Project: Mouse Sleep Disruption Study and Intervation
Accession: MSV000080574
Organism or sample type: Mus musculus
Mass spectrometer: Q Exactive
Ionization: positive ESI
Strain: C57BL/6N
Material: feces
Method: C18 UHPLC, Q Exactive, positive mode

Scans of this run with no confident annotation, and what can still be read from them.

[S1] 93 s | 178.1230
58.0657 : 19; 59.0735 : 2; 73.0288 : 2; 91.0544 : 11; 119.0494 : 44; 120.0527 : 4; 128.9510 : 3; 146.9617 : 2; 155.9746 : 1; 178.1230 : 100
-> [M]+ of C11H16NO, probably trimethyl(phenacyl)azanium, C[N+](C)(C)CC(=O)c1ccccc1. A better scan would help confirm this. (p = 0.72).
Structure candidates for C11H16NO [M]+, most likely first: trimethyl(phenacyl)azanium, C[N+](C)(C)CC(=O)c1ccccc1 0.72; other 0.28
Assigned peaks: 58.0657 = C3H8N+ dimethyliminium; 91.0544 = C7H7+ (C4H9NO lost); 119.0494 = C8H7O+ from *CC(=O)c1ccccc1; 178.1230 = C11H16NO+ precursor

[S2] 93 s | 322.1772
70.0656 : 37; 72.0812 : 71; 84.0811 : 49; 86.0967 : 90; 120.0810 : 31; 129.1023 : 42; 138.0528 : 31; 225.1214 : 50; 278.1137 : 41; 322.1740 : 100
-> Best ion formula, uncertain: C16H24N3O4+. A better scan would help confirm this. (p = 0.68).
Structure candidates for C16H23N3O4 [M+H]+, most likely first: Val-Phe-Gly, CC(C)C(N)C(=O)NC(Cc1ccccc1)C(=O)NCC(=O)O 0.45; other 0.55
Assigned peaks: 70.0656 = C4H8N+; 72.0812 = C4H10N+; 84.0811 = C5H10N+; 86.0967 = C5H12N+; 120.0810 = C8H10N+; 129.1023 = C6H13N2O+ (C10H11NO3 lost); 278.1137 = C13H16N3O4+ (C3H8 lost); 322.1740 = C16H24N3O4+ precursor

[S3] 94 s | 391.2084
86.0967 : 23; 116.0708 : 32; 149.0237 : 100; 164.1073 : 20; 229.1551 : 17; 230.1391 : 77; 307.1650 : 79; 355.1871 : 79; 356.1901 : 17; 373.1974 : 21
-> Likely formula C17H30N2O8 ([M+H]+, ion C17H31N2O8+). Class: Carboxylic acids and derivatives. A better scan would help confirm this. (p = 0.90).
Structure candidates for C17H30N2O8 [M+H]+, most likely first: CC(C)CC(NCC(=O)C(O)C(O)C(O)CO)C(=O)N1CCCC1C(=O)O (in silico) 0.13; other 0.87
Assigned peaks: 86.0967 = C5H12N+; 116.0708 = C5H10NO2+; 149.0237 = C8H5O3+; 164.1073 = C10H14NO+; 229.1551 = C11H21N2O3+ (C6H10O5 lost); 230.1391 = C11H20NO4+ (C6H11NO4 lost); 307.1650 = C16H23N2O4+ (CH8O4 lost); 355.1871 = C17H27N2O6+ (2 H2O lost); 373.1974 = C17H29N2O7+ (H2O lost)

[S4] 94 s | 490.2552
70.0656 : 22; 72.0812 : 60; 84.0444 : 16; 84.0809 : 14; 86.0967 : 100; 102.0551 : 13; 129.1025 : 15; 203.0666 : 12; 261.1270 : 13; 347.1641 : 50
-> Best ion formula, uncertain: C20H36N5O9+. (p = 0.53).
Assigned peaks: 70.0656 = C4H8N+; 72.0812 = C4H10N+; 84.0444 = C4H6NO+; 84.0809 = C5H10N+; 86.0967 = C5H12N+; 102.0551 = C4H8NO2+; 129.1025 = C6H13N2O+; 203.0666 = C7H11N2O5+

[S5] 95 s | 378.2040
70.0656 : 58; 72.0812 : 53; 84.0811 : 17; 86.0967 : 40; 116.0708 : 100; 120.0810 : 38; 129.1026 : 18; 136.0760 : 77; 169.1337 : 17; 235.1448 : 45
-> Likely formula C19H27N3O5 ([M+H]+, ion C19H28N3O5+). A better scan would help confirm this. (p = 0.79).
Structure candidates for C19H27N3O5 [M+H]+, most likely first: Val-Tyr-Pro, CC(C)C(N)C(=O)NC(Cc1ccc(O)cc1)C(=O)N1CCCC1C(=O)O 0.20; Tyr-Val-Pro, CC(C)C(NC(=O)C(N)Cc1ccc(O)cc1)C(=O)N1CCCC1C(=O)O 0.14; other 0.66
Assigned peaks: 70.0656 = C4H8N+; 72.0812 = C4H10N+; 84.0811 = C5H10N+; 86.0967 = C5H12N+; 116.0708 = C5H10NO2+; 120.0810 = C8H10N+; 129.1026 = C6H13N2O+; 136.0760 = C8H10NO+; 169.1337 = C9H17N2O+; 235.1448 = C13H19N2O2+ (C6H9NO3 lost)

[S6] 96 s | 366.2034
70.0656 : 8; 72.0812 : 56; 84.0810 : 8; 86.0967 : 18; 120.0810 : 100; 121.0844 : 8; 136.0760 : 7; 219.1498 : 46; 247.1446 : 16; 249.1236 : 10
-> [M+H]+ of C18H27N3O5; a weak lead is Val-Phe-Thr, CC(C)C(N)C(=O)NC(Cc1ccccc1)C(=O)NC(C(=O)O)C(C)O or something close to it. (p = 0.70).
Structure candidates for C18H27N3O5 [M+H]+, most likely first: Val-Phe-Thr, CC(C)C(N)C(=O)NC(Cc1ccccc1)C(=O)NC(C(=O)O)C(C)O 0.70; other 0.30
Assigned peaks: 70.0656 = C4H8N+; 72.0812 = C4H10N+; 84.0810 = C5H10N+; 86.0967 = C5H12N+; 120.0810 = C8H10N+; 136.0760 = C8H10NO+; 219.1498 = C13H19N2O+ (C5H9NO4 lost); 247.1446 = C14H19N2O2+ (C4H9NO3 lost); 249.1236 = C13H17N2O3+ (C5H11NO2 lost)

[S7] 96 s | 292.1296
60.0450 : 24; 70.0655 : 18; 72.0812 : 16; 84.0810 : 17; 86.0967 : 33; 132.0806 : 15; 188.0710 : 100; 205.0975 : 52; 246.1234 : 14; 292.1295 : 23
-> [M+H]+ of C14H17N3O4; probably NC(CO)C(=O)NC(Cc1c[nH]c2ccccc12)C(=O)O or a near isomer. (p = 0.73).
Structure candidates for C14H17N3O4 [M+H]+, most likely first: NC(CO)C(=O)NC(Cc1c[nH]c2ccccc12)C(=O)O 0.73; other 0.27
Assigned peaks: 60.0450 = C2H6NO+; 70.0655 = C4H8N+; 72.0812 = C4H10N+; 84.0810 = C5H10N+; 86.0967 = C5H12N+; 132.0806 = C9H10N+ (C5H8N2O4 lost); 188.0710 = C11H10NO2+ (C3H8N2O2 lost); 205.0975 = C11H13N2O2+ (C3H5NO2 lost); 246.1234 = C13H16N3O2+ (CH2O2 lost); 292.1295 = C14H18N3O4+ precursor

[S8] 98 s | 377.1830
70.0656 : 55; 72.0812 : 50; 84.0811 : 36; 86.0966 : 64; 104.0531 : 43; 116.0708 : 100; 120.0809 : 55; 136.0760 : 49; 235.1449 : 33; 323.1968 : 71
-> Best ion formula, uncertain: C15H29N4O5S+. A better scan would help confirm this. (p = 0.58).
Assigned peaks: 70.0656 = C4H8N+; 72.0812 = C4H10N+; 84.0811 = C5H10N+; 86.0966 = C5H12N+; 104.0531 = C4H10NS+; 116.0708 = C5H10NO2+; 120.0809 = C8H10N+; 136.0760 = C8H10NO+; 235.1449 = C13H19N2O2+ (C2H10N2O3S lost)

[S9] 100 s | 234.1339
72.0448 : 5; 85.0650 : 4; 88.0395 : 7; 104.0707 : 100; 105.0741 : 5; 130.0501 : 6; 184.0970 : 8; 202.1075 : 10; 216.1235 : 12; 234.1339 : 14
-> Tentatively Methyl pantothenate, COC(=O)CCNC(=O)C(O)C(C)(C)CO (C10H19NO5, [M+H]+). (p = 0.65).
Structure candidates for C10H19NO5 [M+H]+, most likely first: Methyl pantothenate, COC(=O)CCNC(=O)C(O)C(C)(C)CO 0.65; other 0.35
Assigned peaks: 72.0448 = C3H6NO+ (C7H14O4 lost); 85.0650 = C5H9O+ (C5H11NO4 lost); 88.0395 = C3H6NO2+ (C7H14O3 lost); 104.0707 = C4H10NO2+ (C6H10O3 lost); 130.0501 = C5H8NO3+ (C5H12O2 lost); 184.0970 = C9H14NO3+ (CH6O2 lost); 202.1075 = C9H16NO4+ (CH4O lost); 216.1235 = C10H18NO4+ (H2O lost); 234.1339 = C10H20NO5+ precursor

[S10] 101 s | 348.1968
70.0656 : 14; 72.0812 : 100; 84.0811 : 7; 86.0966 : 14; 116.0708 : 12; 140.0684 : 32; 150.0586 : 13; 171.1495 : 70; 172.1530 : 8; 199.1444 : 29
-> [M+H]+ of C15H29N3O4S; a weak lead is Val-Val-Met, CSCCC(NC(=O)C(NC(=O)C(N)C(C)C)C(C)C)C(=O)O or something close to it. (p = 0.55).
Structure candidates for C15H29N3O4S [M+H]+, most likely first: Val-Val-Met, CSCCC(NC(=O)C(NC(=O)C(N)C(C)C)C(C)C)C(=O)O 0.55; other 0.45
Assigned peaks: 70.0656 = C4H8N+; 72.0812 = C4H10N+; 84.0811 = C5H10N+; 86.0966 = C5H12N+; 116.0708 = C5H10NO2+; 150.0586 = C5H12NO2S+ (C10H18N2O2 lost); 171.1495 = C9H19N2O+ (C6H11NO3S lost); 199.1444 = C10H19N2O2+ (C5H11NO2S lost)

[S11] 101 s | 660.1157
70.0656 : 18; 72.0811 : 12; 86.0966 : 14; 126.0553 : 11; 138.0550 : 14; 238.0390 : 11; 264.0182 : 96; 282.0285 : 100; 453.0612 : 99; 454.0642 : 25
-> Small ions: 86.0966 C5H12N+, 72.0811 C4H10N+, 70.0656 C4H8N+. Formula: undetermined. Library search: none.

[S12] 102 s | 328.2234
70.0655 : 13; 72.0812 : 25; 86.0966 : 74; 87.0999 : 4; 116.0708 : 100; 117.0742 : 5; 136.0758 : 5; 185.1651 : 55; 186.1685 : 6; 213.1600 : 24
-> [M+H]+ of C16H29N3O4; a weak lead is Leu-Val-Pro, CC(C)CC(N)C(=O)NC(C(=O)N1CCCC1C(=O)O)C(C)C or something close to it. (p = 0.52).
Structure candidates for C16H29N3O4 [M+H]+, most likely first: Ile-Val-Pro, CCC(C)C(N)C(=O)NC(C(=O)N1CCCC1C(=O)O)C(C)C 0.10; Val-Ile-Pro, CCC(C)C(NC(=O)C(N)C(C)C)C(=O)N1CCCC1C(=O)O 0.08; Leu-Val-Pro, CC(C)CC(N)C(=O)NC(C(=O)N1CCCC1C(=O)O)C(C)C 0.06; Val-Leu-Pro, CC(C)CC(NC(=O)C(N)C(C)C)C(=O)N1CCCC1C(=O)O 0.04; other 0.72
Assigned peaks: 70.0655 = C4H8N+; 72.0812 = C4H10N+; 86.0966 = C5H12N+; 116.0708 = C5H10NO2+; 136.0758 = C8H10NO+ (C8H20N2O3 lost); 185.1651 = C10H21N2O+ (C6H9NO3 lost); 213.1600 = C11H21N2O2+ (C5H9NO2 lost)

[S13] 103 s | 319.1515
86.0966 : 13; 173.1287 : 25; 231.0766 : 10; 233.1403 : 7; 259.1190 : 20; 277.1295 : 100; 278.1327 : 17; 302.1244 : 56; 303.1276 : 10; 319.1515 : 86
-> Best ion formula, uncertain: C14H19N6O3+. A better scan would help confirm this. (p = 0.70).
Assigned peaks: 86.0966 = C5H12N+; 231.0766 = C12H11N2O3+ (C2H8N4 lost); 233.1403 = C12H17N4O+ (C2H2N2O2 lost); 259.1190 = C13H15N4O2+ (CH4N2O lost); 277.1295 = C13H17N4O3+ (CH2N2 lost); 302.1244 = C14H16N5O3+ (NH3 lost); 319.1515 = C14H19N6O3+ precursor

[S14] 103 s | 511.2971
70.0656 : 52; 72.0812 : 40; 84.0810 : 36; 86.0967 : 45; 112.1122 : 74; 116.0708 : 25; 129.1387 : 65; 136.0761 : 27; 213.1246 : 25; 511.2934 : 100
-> Small ions: 129.1387 C7H17N2+, 116.0708 C5H10NO2+, 112.1122 C7H14N+, 86.0967 C5H12N+, 84.0810 C5H10N+, 72.0812 C4H10N+, 70.0656 C4H8N+. Formula: undetermined. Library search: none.

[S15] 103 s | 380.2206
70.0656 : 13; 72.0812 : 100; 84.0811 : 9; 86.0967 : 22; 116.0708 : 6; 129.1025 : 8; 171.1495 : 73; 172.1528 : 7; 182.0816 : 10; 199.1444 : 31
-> [M+H]+ of C19H29N3O5; probably Val-Val-Tyr, CC(C)C(N)C(=O)NC(C(=O)NC(Cc1ccc(O)cc1)C(=O)O)C(C)C or a near isomer. (p = 0.71).
Structure candidates for C19H29N3O5 [M+H]+, most likely first: Val-Val-Tyr, CC(C)C(N)C(=O)NC(C(=O)NC(Cc1ccc(O)cc1)C(=O)O)C(C)C 0.71; other 0.29
Assigned peaks: 70.0656 = C4H8N+; 72.0812 = C4H10N+; 84.0811 = C5H10N+; 86.0967 = C5H12N+; 116.0708 = C5H10NO2+; 129.1025 = C6H13N2O+; 171.1495 = C9H19N2O+; 182.0816 = C9H12NO3+ (C10H18N2O2 lost); 199.1444 = C10H19N2O2+ (C9H11NO3 lost)

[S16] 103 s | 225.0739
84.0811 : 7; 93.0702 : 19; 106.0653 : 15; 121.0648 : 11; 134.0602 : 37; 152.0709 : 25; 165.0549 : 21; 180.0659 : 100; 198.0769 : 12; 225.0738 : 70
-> Best ion formula, uncertain: C9H14NaO5+. Another ion of the same compound would help confirm this. Much of the strong signal is not assigned to this ion.

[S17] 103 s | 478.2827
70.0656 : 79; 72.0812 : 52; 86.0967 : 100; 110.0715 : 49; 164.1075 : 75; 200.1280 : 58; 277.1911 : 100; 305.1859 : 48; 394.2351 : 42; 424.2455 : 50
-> Small ions: 86.0967 C5H12N+, 72.0812 C4H10N+, 70.0656 C4H8N+. Formula: undetermined. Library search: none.

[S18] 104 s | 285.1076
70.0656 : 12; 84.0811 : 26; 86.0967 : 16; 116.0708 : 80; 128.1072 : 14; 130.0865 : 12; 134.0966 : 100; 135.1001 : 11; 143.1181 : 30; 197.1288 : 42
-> Ranked ion formulas (unconfirmed): C12H17N2O6+, score 0.89. Top candidate: [M+H]+ of C12H16N2O6. Under C12H17N2O6+: peaks explained: 197.1288 C10H17N2O2+, 134.0966 C9H12N+, 130.0865 C6H12NO2+, 128.1072 C7H14NO+, 116.0708 C5H10NO2+, 86.0967 C5H12N+, 84.0811 C5H10N+, 70.0656 C4H8N+. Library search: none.

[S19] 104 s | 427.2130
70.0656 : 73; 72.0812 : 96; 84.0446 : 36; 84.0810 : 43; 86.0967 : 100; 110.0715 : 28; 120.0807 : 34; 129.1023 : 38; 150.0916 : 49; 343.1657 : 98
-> Small ions: 120.0807 C8H10N+, 86.0967 C5H12N+, 84.0810 C5H10N+, 84.0446 C4H6NO+, 72.0812 C4H10N+, 70.0656 C4H8N+. Formula: undetermined. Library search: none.

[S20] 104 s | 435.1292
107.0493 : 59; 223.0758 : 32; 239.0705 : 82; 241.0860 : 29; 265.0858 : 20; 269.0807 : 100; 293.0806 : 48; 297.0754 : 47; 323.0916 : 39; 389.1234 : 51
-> Mass differences fit CH2O2 to 389.1234. Ranked ion formulas (unconfirmed): C22H19N4O6+, score 0.39. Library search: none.

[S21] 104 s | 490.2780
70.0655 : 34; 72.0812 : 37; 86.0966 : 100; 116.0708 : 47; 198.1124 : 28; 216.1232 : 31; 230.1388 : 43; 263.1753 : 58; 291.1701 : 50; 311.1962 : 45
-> Likely formula C22H39N3O9 ([M+H]+, ion C22H40N3O9+). A better scan would help confirm this. (p = 0.82).
Assigned peaks: 70.0655 = C4H8N+; 72.0812 = C4H10N+; 86.0966 = C5H12N+; 116.0708 = C5H10NO2+; 198.1124 = C10H16NO3+; 216.1232 = C10H18NO4+; 230.1388 = C11H20NO4+; 263.1753 = C15H23N2O2+; 311.1962 = C16H27N2O4+ (C6H13NO5 lost)

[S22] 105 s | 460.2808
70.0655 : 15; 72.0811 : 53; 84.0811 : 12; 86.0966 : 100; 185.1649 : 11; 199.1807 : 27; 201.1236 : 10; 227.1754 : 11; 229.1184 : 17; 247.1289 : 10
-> Small ions: 86.0966 C5H12N+, 84.0811 C5H10N+, 72.0811 C4H10N+, 70.0655 C4H8N+. Ranked ion formulas (unconfirmed): C25H38N3O5+, score 0.18. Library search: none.

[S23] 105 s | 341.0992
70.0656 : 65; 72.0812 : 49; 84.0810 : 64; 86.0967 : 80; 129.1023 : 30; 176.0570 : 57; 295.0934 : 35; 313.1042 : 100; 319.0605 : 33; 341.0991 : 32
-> Likely formula C15H12N6O4 ([M+H]+, ion C15H13N6O4+).

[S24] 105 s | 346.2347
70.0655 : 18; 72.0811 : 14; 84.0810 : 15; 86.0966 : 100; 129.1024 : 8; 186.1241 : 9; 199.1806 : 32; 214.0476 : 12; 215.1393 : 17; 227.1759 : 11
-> [M+H]+ of C16H31N3O5; a weak lead is Leu-Leu-Thr, CC(C)CC(N)C(=O)NC(CC(C)C)C(=O)NC(C(=O)O)C(C)O or something close to it. (p = 0.50).
Assigned peaks: 70.0655 = C4H8N+; 72.0811 = C4H10N+; 84.0810 = C5H10N+; 86.0966 = C5H12N+; 129.1024 = C6H13N2O+; 186.1241 = C8H16N3O2+ (C8H16O3 lost); 199.1806 = C11H23N2O+ (C5H9NO4 lost); 215.1393 = C10H19N2O3+ (C6H13NO2 lost); 227.1759 = C12H23N2O2+ (C4H9NO3 lost)

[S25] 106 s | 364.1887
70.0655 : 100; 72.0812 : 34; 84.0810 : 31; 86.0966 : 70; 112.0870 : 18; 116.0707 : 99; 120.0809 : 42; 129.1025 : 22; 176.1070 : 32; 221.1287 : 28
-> Best ion formula, uncertain: C18H26N3O5+. (p = 0.69).
Assigned peaks: 70.0655 = C4H8N+; 72.0812 = C4H10N+; 84.0810 = C5H10N+; 86.0966 = C5H12N+; 112.0870 = C5H10N3+; 116.0707 = C5H10NO2+; 120.0809 = C8H10N+; 129.1025 = C6H13N2O+; 176.1070 = C11H14NO+ (C7H12N2O4 lost); 221.1287 = C12H17N2O2+ (C6H9NO3 lost)

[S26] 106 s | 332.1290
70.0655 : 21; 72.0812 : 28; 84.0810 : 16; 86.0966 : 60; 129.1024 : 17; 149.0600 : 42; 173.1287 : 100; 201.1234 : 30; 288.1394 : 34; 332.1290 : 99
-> Mass differences fit CO2 to 288.1394. Small ions: 86.0966 C5H12N+, 84.0810 C5H10N+, 72.0812 C4H10N+, 70.0655 C4H8N+. Formula: undetermined. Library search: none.

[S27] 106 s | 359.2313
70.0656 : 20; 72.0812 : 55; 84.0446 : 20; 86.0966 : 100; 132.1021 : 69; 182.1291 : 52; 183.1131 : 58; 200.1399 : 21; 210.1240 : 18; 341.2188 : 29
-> [M+H]+ of C16H30N4O5; a weak lead is Gln-Val-Leu, CC(C)CC(NC(=O)C(NC(=O)C(N)CCC(N)=O)C(C)C)C(=O)O or something close to it. (p = 0.52).
Structure candidates for C16H30N4O5 [M+H]+, most likely first: Gln-Val-Leu, CC(C)CC(NC(=O)C(NC(=O)C(N)CCC(N)=O)C(C)C)C(=O)O 0.33; Gln-Val-Ile, CCC(C)C(NC(=O)C(NC(=O)C(N)CCC(N)=O)C(C)C)C(=O)O 0.12; other 0.55
Assigned peaks: 70.0656 = C4H8N+; 72.0812 = C4H10N+; 84.0446 = C4H6NO+; 86.0966 = C5H12N+; 132.1021 = C6H14NO2+; 182.1291 = C9H16N3O+ (C7H15NO4 lost); 183.1131 = C9H15N2O2+ (C7H16N2O3 lost); 200.1399 = C9H18N3O2+ (C7H13NO3 lost); 210.1240 = C10H16N3O2+ (C6H15NO3 lost); 341.2188 = C16H29N4O4+ (H2O lost)

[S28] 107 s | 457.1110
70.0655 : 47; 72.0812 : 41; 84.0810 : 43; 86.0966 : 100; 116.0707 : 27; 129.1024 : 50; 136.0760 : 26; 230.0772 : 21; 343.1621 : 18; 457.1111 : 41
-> Small ions: 116.0707 C5H10NO2+, 86.0966 C5H12N+, 84.0810 C5H10N+, 72.0812 C4H10N+, 70.0655 C4H8N+. Formula: undetermined. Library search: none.

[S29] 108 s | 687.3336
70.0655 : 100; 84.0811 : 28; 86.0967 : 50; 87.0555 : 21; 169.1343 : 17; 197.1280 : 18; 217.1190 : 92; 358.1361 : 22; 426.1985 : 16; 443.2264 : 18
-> Likely formula C28H46N8O12 ([M+H]+, ion C28H47N8O12+). (p = 0.85).
Assigned peaks: 70.0655 = C4H8N+; 84.0811 = C5H10N+; 86.0967 = C5H12N+; 87.0555 = C3H7N2O+; 169.1343 = C9H17N2O+; 197.1280 = C10H17N2O2+

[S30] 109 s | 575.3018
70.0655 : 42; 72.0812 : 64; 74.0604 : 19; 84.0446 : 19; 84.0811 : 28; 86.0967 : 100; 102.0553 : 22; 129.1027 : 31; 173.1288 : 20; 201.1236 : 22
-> Likely formula C24H42N6O10 ([M+H]+, ion C24H43N6O10+). A better scan would help confirm this. (p = 0.81).
Assigned peaks: 70.0655 = C4H8N+; 72.0812 = C4H10N+; 74.0604 = C3H8NO+; 84.0446 = C4H6NO+; 84.0811 = C5H10N+; 86.0967 = C5H12N+; 102.0553 = C4H8NO2+; 129.1027 = C6H13N2O+; 173.1288 = C8H17N2O2+; 201.1236 = C9H17N2O3+

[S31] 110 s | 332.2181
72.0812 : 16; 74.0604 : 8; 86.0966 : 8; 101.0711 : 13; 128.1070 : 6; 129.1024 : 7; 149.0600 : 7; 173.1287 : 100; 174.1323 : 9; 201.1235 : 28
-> Likely formula C15H29N3O5 ([M+H]+, ion C15H30N3O5+). (p = 0.97).
Structure candidates for C15H29N3O5 [M+H]+, most likely first: Thr-Val-Leu, CC(C)CC(NC(=O)C(NC(=O)C(N)C(C)O)C(C)C)C(=O)O 0.20; Thr-Val-Ile, CCC(C)C(NC(=O)C(NC(=O)C(N)C(C)O)C(C)C)C(=O)O 0.14; other 0.66
Assigned peaks: 72.0812 = C4H10N+; 74.0604 = C3H8NO+; 86.0966 = C5H12N+; 101.0711 = C4H9N2O+; 128.1070 = C7H14NO+; 129.1024 = C6H13N2O+; 149.0600 = C9H9O2+ (C6H21N3O3 lost); 173.1287 = C8H17N2O2+ (C7H13NO3 lost); 201.1235 = C9H17N2O3+ (C6H13NO2 lost)

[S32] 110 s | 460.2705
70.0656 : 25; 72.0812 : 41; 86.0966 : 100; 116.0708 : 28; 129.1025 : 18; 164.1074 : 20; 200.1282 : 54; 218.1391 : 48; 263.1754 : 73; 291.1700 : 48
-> Small ions: 116.0708 C5H10NO2+, 86.0966 C5H12N+, 72.0812 C4H10N+, 70.0656 C4H8N+. Formula: undetermined. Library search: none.

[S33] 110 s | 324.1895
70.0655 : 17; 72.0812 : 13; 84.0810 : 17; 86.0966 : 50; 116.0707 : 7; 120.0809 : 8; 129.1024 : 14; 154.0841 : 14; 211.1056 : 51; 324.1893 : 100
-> Likely formula C14H27N3O4 ([M+Na]+, ion C14H27N3NaO4+). (p = 0.78).
Assigned peaks: 70.0655 = C4H8N+; 72.0812 = C4H10N+; 84.0810 = C5H10N+; 86.0966 = C5H12N+; 116.0707 = C5H10NO2+; 120.0809 = C8H10N+; 129.1024 = C6H13N2O+ (C8H14NNaO3 lost); 154.0841 = C6H13NNaO2+ (C8H14N2O2 lost); 211.1056 = C8H16N2NaO3+ (C6H11NO lost); 324.1893 = C14H27N3NaO4+ precursor

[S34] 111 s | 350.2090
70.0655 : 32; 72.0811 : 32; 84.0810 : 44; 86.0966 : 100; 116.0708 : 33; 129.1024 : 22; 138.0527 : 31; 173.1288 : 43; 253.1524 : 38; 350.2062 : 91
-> Likely formula C18H27N3O4 ([M+H]+, ion C18H28N3O4+). A better scan would help confirm this. (p = 0.84).
Structure candidates for C18H27N3O4 [M+H]+, most likely first: Phe-Ile-Ala, CCC(C)C(NC(=O)C(N)Cc1ccccc1)C(=O)NC(C)C(=O)O 0.05; Leu-Phe-Ala, CC(C)CC(N)C(=O)NC(Cc1ccccc1)C(=O)NC(C)C(=O)O 0.05; Ile-Phe-Ala, CCC(C)C(N)C(=O)NC(Cc1ccccc1)C(=O)NC(C)C(=O)O 0.03; other 0.87
Assigned peaks: 70.0655 = C4H8N+; 72.0811 = C4H10N+; 84.0810 = C5H10N+; 86.0966 = C5H12N+; 116.0708 = C5H10NO2+; 129.1024 = C6H13N2O+; 173.1288 = C8H17N2O2+ (C10H11NO2 lost); 350.2062 = C18H28N3O4+ precursor
